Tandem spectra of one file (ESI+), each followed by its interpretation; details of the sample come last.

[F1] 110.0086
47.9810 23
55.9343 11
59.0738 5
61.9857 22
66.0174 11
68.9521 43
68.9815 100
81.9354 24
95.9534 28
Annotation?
Likely inorganic or metal-containing ion. (p = 0.80). Observed at 47 s.

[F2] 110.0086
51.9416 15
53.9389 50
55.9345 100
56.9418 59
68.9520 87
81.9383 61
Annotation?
Likely inorganic or metal-containing ion. (p = 0.80). Observed at 47 s.

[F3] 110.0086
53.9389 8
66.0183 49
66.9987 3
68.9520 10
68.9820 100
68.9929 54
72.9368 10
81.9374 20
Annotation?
Tentative composition CH4NO5+. Some main peaks are unassigned, so the spectrum may be mixed. Observed at 47 s.

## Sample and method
Sample origin: Phaeobacter piscinae
Mass spectrometer: 6540 Q-TOF LC/MS
Time: 72 h
Genome: PRJNA266107
Strain: S26
Genotype: tdaB deletion mutant
Dataset: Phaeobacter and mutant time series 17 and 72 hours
